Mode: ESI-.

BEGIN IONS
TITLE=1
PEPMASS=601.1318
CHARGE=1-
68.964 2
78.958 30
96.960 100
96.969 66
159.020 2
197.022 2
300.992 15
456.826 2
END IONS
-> Reads as inorganic or metal-containing ion. This scan alone may not settle the call. RT 1.7 min. CE 40.

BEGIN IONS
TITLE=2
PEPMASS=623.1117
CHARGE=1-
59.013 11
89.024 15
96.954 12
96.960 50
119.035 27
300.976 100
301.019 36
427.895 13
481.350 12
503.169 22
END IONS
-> Unknown. RT 1.7 min. CE 40.

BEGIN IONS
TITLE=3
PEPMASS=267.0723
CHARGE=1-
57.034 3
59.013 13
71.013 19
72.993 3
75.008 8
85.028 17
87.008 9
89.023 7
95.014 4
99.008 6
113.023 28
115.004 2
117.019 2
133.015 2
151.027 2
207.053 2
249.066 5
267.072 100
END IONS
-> Precursor loses C6H12O6 to 87.008. RT 1.7 min. CE 40.

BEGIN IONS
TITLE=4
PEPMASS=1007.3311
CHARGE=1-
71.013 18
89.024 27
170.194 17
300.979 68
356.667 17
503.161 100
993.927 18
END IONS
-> The ion at 503.161 would be the monomer if this is a proton-bound dimer. RT 1.7 min. CE 40.

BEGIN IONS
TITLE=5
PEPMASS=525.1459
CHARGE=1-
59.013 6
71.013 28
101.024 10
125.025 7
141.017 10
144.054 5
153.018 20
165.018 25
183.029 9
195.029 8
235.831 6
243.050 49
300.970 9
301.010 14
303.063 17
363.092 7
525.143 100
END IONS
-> Ion formula probably C20H29O16-. RT 1.7 min. CE 40.
Fragment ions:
  59.013: C2H3O2-
  71.013: C3H3O2-
  101.024: C4H5O3-
  153.018: C7H5O4-
  165.018: C8H5O4-
  183.029: C8H7O5-
  195.029: C9H7O5-
  243.050: C10H11O7-
  525.143: C20H29O16- (precursor)

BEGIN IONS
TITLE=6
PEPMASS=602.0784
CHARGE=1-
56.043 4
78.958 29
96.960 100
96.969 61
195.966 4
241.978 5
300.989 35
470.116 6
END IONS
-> Reads as inorganic or metal-containing ion. The spectrum may be mixed. RT 1.7 min. CE 40.

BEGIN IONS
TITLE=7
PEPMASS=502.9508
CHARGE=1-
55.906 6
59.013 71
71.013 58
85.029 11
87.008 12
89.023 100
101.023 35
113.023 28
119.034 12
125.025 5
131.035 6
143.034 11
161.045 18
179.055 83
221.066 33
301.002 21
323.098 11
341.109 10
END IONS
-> Ranked ion formulas (unconfirmed): C10H9N4O16P2- (score 0.09, explains 80%). The spectrum may be mixed. RT 1.7 min. CE 40.

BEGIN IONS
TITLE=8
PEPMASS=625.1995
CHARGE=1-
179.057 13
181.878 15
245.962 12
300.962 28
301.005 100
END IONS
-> Ion formula probably C25H37O18-. This scan alone may not settle the call. RT 1.7 min. CE 40.

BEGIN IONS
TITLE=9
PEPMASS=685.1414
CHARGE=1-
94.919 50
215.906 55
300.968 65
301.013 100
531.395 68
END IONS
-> Ion formula probably C32H29O17-. Much of the strong signal is not assigned to this ion. RT 1.7 min. CE 40.

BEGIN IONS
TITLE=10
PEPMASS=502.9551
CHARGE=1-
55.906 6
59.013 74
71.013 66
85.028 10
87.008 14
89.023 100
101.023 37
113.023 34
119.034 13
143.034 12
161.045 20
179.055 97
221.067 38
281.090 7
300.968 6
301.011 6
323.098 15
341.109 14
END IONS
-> Not annotated. The spectrum may be mixed. RT 1.7 min. CE 40.

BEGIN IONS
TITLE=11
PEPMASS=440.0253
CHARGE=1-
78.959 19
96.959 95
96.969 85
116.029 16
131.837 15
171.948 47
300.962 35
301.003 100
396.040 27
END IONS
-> Reads as inorganic or metal-containing ion. RT 1.7 min. CE 40.

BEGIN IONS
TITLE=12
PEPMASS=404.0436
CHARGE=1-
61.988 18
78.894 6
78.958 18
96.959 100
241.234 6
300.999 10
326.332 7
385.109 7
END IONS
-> Reads as inorganic or metal-containing ion. RT 1.7 min. CE 40.

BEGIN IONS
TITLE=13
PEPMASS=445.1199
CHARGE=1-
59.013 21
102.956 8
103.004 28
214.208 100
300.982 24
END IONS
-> Ion formula probably C15H25O15-. Much of the strong signal is not assigned to this ion. RT 1.8 min. CE 40.

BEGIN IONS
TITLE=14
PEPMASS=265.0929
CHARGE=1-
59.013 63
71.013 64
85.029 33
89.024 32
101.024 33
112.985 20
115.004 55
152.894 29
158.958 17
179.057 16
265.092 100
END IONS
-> Ion formula probably C10H17O8-. RT 1.8 min. CE 40.
Fragment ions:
  59.013: C2H3O2-
  71.013: C3H3O2-
  85.029: C4H5O2-
  89.024: C3H5O3-
  101.024: C4H5O3-
  115.004: C4H3O4-
  265.092: C10H17O8- (precursor)

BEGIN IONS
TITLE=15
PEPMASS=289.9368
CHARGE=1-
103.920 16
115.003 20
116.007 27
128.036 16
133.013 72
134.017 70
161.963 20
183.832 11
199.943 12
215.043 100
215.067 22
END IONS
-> Reads as inorganic or metal-containing ion. This scan alone may not settle the call. The spectrum may be mixed. RT 1.8 min. CE 40.

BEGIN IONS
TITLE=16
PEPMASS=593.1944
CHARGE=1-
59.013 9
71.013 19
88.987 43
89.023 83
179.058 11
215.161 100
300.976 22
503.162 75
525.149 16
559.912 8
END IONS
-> Ion formula probably C21H37O19-. RT 1.8 min. CE 40.

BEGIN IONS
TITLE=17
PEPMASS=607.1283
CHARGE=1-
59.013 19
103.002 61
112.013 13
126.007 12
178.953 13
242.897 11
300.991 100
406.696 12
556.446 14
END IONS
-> Unknown. The spectrum may be mixed. RT 1.8 min. CE 40.

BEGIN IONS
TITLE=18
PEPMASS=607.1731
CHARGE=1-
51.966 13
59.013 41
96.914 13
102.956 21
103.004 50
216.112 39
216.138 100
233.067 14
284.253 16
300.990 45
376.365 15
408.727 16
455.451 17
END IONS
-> No confident match or formula. RT 1.8 min. CE 40.

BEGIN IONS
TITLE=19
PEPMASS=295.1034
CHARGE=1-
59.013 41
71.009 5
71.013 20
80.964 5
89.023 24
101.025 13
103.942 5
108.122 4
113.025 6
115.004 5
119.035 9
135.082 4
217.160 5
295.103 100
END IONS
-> Unknown. RT 1.8 min. CE 40.

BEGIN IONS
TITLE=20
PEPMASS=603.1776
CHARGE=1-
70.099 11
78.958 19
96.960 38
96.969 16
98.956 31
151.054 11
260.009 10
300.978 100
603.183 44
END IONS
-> Ion formula probably C22H35O19-. This scan alone may not settle the call. Much of the strong signal is not assigned to this ion. The spectrum may be mixed. RT 1.8 min. CE 40.

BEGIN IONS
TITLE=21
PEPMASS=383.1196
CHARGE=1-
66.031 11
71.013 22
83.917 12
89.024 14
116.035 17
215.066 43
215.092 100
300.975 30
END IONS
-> Ion C14H23O12-, likely [M-H]- of C14H24O12; structure open. Likely class: Organooxygen compounds. This scan alone may not settle the call. RT 1.8 min. CE 40.
Fragment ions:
  71.013: C3H3O2-
  89.024: C3H5O3-
  215.092: C10H15O5-

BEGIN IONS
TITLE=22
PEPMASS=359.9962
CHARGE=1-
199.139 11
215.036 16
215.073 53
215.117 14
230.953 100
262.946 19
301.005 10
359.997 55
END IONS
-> Reads as inorganic or metal-containing ion. This scan alone may not settle the call. RT 1.8 min. CE 40.

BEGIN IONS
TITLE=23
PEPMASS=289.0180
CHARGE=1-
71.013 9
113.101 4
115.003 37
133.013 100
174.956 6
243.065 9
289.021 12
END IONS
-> Ion formula probably C10H9O10-. RT 1.8 min. CE 40.
Fragment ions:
  71.013: C3H3O2-
  115.003: C4H3O4-
  133.013: C4H5O5-
  289.021: C10H9O10- (precursor)
Chance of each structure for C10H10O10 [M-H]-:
  O=CCC1(O)CC(=O)OC(C(=O)O)CC(=O)OOC1=O 10%
  1,4,7,10,13-pentaoxacyclopentadecane-2,5,8,11,14-pentone, O=C1COC(=O)COC(=O)COC(=O)COC(=O)CO1 4%
  none of these 86%

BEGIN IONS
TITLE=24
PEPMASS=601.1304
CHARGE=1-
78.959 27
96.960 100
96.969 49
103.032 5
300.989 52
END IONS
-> Reads as inorganic or metal-containing ion. RT 1.8 min. CE 40.

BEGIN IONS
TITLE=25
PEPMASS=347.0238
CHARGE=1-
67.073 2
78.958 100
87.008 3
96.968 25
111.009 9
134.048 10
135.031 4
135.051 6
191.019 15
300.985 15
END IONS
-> Likely magnesium adduct ion: MgC8H16O11Cl-. The spectrum may be mixed. RT 1.8 min. CE 40.

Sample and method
Species: Triticum aestivum
MS platform: Thermo Q Exactive HF-X Orbitrap
Material: grain
Extract: 80% methanol
Method: negative polarity, C18
Strain: Zhengmai 7698
Run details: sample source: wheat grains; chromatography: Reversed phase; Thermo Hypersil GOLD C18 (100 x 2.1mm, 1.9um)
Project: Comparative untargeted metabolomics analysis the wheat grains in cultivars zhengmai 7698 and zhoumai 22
